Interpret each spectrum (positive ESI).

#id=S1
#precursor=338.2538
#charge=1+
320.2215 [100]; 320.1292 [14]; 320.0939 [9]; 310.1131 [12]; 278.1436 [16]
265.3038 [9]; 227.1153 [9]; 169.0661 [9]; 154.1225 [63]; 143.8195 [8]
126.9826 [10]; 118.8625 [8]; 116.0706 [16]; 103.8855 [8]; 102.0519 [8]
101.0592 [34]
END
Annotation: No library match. No confident formula. Fragments with one fitting formula: 116.0706 C5H10NO2+, 101.0592 C5H9O2+. Elutes at 340 s.

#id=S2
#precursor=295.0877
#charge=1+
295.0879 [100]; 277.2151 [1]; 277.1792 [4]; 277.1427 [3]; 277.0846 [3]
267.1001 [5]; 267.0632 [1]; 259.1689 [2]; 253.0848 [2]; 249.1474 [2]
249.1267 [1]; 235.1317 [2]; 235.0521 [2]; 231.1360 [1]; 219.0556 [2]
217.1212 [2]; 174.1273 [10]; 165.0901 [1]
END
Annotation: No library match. No confident formula. Elutes at 390 s.

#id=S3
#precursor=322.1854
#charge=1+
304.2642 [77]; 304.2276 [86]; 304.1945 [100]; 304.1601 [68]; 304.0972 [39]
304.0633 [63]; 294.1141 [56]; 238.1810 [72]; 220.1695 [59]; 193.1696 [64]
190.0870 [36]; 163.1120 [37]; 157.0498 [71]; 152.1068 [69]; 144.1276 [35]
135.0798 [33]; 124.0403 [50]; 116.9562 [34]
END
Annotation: Ion formula probably C14H28NO7+. A better scan would help confirm this. Elutes at 364 s.

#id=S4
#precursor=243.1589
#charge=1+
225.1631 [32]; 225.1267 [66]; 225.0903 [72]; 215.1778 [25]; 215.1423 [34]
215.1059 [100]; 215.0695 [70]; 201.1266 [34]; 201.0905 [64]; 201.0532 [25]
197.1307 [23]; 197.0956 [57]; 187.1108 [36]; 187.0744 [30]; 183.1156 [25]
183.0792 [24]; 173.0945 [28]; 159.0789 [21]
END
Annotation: Ion formula probably C13H23O4+. Another ion of the same compound would help confirm this. Elutes at 405 s.

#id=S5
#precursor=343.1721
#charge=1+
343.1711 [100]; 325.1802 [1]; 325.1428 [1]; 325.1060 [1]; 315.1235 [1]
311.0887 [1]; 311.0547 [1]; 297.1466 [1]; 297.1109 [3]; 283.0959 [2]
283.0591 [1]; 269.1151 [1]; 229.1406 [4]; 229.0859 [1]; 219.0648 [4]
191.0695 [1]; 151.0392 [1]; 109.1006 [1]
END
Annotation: Ion formula probably C15H28NaO7+. Another ion of the same compound would help confirm this. Elutes at 376 s.

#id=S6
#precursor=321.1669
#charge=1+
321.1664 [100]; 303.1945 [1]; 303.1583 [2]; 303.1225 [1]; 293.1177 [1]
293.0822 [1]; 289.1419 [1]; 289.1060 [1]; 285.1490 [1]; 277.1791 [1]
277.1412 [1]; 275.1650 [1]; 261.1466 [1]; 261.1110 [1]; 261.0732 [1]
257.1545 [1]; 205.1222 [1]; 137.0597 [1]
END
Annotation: Ion formula probably C16H26NaO5+. A better scan would help confirm this. Elutes at 381 s.

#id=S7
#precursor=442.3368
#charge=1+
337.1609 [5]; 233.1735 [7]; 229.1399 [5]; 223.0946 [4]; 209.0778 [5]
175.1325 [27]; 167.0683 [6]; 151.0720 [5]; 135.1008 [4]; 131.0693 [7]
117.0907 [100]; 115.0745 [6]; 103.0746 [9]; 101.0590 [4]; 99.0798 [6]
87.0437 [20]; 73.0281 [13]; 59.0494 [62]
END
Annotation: Likely PPG (7), CC(O)COC(C)COC(C)COC(C)COC(C)COC(C)COC(C)CO (C21H44O8, [M+NH4]+). Likely class: Organooxygen compounds. Elutes at 383 s.
Chance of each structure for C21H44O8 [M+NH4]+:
PPG (7), CC(O)COC(C)COC(C)COC(C)COC(C)COC(C)COC(C)CO (82%)
none of these (18%)

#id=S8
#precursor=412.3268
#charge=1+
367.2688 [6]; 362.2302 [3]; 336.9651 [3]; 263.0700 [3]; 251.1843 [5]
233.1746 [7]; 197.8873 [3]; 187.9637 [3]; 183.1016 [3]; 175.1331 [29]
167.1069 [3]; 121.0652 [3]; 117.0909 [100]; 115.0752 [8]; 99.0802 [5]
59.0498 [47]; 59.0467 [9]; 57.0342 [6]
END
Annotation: C20H46NO7+; most likely C20H42O7 as [M+NH4]+. No structure assigned. Likely class: Organooxygen compounds. Elutes at 345 s.
Chance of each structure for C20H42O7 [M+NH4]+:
CCOC(C)COC(C)COC(C)COC(C)COC(C)COC(C)CO (34%)
CCOCC(C)OCC(C)OCC(C)OCC(C)OCC(C)OCC(C)O (25%)
none of these (41%)

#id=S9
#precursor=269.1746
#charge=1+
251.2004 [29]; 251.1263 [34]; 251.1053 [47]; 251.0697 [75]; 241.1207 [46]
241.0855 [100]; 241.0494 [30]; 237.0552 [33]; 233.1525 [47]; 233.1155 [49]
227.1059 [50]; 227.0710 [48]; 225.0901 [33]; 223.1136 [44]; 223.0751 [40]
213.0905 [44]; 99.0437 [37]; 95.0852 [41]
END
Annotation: Ion formula probably C15H25O4+. Elutes at 359 s.

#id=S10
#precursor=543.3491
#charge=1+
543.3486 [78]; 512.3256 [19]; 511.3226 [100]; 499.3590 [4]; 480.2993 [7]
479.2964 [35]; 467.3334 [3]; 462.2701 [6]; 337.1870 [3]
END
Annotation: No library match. No confident formula. Mass differences fit CH4O to 511.3226. Elutes at 356 s.

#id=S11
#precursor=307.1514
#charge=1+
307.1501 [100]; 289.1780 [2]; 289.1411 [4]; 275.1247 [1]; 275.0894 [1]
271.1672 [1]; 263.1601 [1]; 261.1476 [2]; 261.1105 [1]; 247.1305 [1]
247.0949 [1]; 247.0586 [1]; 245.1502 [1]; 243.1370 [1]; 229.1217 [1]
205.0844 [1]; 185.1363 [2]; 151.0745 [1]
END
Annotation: Ion formula probably C15H24NaO5+. The call may need more than this one scan. Elutes at 341 s.

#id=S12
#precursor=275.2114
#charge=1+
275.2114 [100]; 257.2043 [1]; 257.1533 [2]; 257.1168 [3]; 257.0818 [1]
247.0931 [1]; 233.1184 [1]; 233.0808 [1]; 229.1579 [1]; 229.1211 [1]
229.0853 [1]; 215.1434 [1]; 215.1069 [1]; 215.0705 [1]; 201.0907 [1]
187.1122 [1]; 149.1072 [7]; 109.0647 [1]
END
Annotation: C17H27N2O+; most likely C17H26N2O as [M+H]+. No structure assigned. Elutes at 362 s.

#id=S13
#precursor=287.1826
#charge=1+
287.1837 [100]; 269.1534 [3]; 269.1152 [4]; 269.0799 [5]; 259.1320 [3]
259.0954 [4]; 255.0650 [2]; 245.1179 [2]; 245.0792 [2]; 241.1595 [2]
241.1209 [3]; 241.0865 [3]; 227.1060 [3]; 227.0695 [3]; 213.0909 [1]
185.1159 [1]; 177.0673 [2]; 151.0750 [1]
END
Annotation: Ion formula probably C13H28NaO5+. Another ion of the same compound would help confirm this. Elutes at 343 s.

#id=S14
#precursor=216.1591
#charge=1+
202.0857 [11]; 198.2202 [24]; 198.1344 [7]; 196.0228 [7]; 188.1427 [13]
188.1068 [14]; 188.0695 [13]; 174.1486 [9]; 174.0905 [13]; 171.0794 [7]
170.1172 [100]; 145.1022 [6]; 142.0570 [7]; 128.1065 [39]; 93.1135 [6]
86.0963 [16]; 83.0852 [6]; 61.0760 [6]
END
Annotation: Likely Ethyl 3-(N-butylacetamido)propionate, CCCCN(CCC(=O)OCC)C(C)=O (C11H21NO3, [M+H]+). Likely class: Carboxylic acids and derivatives. A better scan would help confirm this. Elutes at 369 s.
Chance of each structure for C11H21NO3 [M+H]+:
Ethyl 3-(N-butylacetamido)propionate, CCCCN(CCC(=O)OCC)C(C)=O (81%)
none of these (19%)

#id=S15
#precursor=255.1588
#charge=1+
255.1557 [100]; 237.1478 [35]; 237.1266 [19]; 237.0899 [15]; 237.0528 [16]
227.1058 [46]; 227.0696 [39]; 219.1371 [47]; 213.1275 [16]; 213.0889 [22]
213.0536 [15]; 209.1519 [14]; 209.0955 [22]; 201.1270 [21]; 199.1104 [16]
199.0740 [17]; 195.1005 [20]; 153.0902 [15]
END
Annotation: Ion formula C14H23O4+; adduct and structure open. A better scan would help confirm this. Elutes at 367 s.

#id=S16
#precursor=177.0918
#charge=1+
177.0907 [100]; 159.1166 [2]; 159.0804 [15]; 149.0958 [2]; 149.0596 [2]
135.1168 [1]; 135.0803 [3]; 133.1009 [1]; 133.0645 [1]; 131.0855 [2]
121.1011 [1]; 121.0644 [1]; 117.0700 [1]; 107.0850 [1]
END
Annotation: C11H13O2+; most likely C11H12O2 as [M+H]+. No structure assigned. Elutes at 338 s.

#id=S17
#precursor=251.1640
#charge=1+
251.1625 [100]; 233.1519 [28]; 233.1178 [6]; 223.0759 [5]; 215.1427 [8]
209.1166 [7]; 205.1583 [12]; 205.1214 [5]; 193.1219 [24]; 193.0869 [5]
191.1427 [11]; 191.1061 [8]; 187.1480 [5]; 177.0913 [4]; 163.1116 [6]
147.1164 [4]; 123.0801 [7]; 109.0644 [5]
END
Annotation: C15H23O3+; most likely C15H22O3 as [M+H]+. No structure assigned. Elutes at 404 s.

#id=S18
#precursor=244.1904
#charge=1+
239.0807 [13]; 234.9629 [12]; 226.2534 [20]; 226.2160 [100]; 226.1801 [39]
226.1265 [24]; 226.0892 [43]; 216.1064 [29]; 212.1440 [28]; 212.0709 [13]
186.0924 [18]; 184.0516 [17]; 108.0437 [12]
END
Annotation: Ion formula C13H26NO3+; adduct and structure open. A better scan would help confirm this. Elutes at 385 s.

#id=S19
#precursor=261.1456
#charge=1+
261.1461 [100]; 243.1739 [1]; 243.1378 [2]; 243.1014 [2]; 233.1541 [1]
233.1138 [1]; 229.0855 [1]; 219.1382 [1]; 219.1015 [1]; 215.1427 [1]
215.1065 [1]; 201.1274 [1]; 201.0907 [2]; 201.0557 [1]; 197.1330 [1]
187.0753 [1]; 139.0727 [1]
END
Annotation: Ion formula probably C14H22NaO3+. Elutes at 397 s.

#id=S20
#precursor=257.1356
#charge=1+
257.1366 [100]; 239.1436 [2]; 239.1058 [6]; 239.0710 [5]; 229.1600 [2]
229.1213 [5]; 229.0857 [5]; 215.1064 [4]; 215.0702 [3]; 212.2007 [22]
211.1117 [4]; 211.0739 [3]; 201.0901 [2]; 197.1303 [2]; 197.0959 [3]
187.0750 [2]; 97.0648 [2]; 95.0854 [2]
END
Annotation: Ion formula C11H22NaO5+; adduct and structure open. Another ion of the same compound would help confirm this. Elutes at 373 s.

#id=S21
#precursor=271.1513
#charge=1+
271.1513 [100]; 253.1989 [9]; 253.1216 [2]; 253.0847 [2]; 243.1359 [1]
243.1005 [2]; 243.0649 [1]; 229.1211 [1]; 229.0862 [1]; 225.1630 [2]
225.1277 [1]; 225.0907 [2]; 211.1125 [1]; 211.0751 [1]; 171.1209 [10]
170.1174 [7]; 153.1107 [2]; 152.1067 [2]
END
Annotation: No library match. No confident formula. Fragments with one fitting formula: 152.1067 C9H14NO+. Elutes at 395 s.

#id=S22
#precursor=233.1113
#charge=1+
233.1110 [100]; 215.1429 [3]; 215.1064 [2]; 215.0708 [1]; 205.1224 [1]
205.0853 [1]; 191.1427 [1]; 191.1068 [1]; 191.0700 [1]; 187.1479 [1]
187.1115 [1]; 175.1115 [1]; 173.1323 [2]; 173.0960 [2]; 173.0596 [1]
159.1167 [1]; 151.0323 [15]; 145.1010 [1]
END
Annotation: C13H17N2S+; most likely C13H16N2S as [M+H]+. No structure assigned. A better scan would help confirm this. Elutes at 383 s.
Chance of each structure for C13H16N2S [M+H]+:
N-Cyclohexyl-1,3-benzothiazol-2-amine, c1ccc2sc(NC3CCCCC3)nc2c1 (27%)
none of these (73%)

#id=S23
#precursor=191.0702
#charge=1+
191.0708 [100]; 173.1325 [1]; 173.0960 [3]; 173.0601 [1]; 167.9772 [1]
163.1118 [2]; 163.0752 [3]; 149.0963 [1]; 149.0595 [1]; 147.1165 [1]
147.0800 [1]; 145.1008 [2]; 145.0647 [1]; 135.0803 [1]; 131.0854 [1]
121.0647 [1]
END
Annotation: Ion formula probably C11H11O3+. Elutes at 329 s.

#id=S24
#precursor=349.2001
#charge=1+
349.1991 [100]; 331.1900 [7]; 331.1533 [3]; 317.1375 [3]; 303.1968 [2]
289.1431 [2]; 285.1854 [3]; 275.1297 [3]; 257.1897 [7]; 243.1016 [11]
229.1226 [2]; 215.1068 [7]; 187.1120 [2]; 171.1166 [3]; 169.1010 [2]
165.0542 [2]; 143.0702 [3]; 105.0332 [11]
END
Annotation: C20H29O5+; most likely C20H28O5 as [M+H]+. No structure assigned. Elutes at 380 s.

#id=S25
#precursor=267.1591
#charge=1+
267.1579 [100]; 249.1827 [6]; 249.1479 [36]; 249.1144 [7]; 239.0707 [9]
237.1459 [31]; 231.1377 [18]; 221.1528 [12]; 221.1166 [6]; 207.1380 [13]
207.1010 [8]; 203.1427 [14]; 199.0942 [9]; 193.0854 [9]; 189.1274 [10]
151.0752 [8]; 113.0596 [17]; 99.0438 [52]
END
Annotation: C15H23O4+; most likely C15H22O4 as [M+H]+. No structure assigned. Elutes at 336 s.
Chance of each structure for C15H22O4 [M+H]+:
CC1=COC2OC3(C)CCC4C(C)CCC1C24OO3 (26%)
Deoxyartemisinin, CC1CCC2C(C)C(=O)OC3OC4(C)CCC1C32O4 (6%)
none of these (68%)

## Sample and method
Source given for the study: environmental samples
Mass spectrometer: LTQ Orbitrap Elite
Sample metadata: material: sea spray aerosol on filter
Study: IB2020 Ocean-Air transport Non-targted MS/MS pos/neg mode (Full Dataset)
